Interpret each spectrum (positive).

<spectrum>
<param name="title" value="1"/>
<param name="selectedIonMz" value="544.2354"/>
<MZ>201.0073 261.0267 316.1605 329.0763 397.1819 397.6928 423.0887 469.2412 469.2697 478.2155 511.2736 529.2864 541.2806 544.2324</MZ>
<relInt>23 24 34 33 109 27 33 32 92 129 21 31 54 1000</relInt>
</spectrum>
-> Not annotated. It comes off at 414 s.

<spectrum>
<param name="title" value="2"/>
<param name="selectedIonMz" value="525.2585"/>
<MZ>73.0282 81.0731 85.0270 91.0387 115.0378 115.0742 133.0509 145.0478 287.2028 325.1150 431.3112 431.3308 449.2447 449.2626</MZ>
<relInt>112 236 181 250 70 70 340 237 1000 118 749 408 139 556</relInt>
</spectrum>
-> Fragments with one fitting formula: 91.0387 C3H7O3+, 73.0282 C3H5O2+. It comes off at 415 s.

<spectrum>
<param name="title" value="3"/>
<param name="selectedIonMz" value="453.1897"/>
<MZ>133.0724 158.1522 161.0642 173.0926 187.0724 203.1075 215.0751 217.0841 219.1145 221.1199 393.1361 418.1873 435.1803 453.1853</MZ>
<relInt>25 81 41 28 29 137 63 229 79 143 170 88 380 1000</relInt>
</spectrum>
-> Losses from the precursor: H2O to 435.1803. Tentative formulas, best first: C25H26N4NaO3+, score 0.24. It comes off at 416 s.

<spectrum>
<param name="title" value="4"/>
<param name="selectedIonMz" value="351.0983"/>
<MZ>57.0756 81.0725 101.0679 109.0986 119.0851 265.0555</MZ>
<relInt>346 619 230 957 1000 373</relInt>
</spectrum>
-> Ion formula probably C19H20KO4+. This ion alone may not settle the call. It comes off at 417 s.

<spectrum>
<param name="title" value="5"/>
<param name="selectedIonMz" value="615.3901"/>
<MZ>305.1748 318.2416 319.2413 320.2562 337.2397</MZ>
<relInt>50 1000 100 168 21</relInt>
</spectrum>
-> Tentative formulas, best first: C36H55O8+, score 0.17. It comes off at 420 s.

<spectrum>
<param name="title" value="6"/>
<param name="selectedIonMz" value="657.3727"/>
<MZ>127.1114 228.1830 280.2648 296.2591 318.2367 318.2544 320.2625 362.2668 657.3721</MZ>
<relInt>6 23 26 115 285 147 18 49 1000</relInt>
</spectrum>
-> C39H54NaO7+; most likely C39H54O7 as [M+Na]+. No structure assigned. This ion alone may not settle the call. Confidence 0.87. It comes off at 420 s.

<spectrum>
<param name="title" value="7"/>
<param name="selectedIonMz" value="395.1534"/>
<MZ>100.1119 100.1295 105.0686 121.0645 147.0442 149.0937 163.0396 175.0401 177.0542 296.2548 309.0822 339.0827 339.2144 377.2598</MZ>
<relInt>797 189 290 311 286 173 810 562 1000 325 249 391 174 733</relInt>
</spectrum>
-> Ion formula probably C23H23O6+. A better scan would help confirm this. It comes off at 421 s.

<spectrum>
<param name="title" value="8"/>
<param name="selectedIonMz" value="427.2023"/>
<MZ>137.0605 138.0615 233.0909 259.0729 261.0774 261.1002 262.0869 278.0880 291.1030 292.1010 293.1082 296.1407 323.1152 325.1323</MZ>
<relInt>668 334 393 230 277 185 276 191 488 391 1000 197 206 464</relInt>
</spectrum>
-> Unassigned. It comes off at 422 s.

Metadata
Source given for the study: unidentified soil organisms
Acquired on: TripleTOF 5600
Method: positive mode, TripleTOF 5600
Material: soil
Data set: Nitrogen deposition soil samples
Keywords: untargeted soil metabolomics
Repository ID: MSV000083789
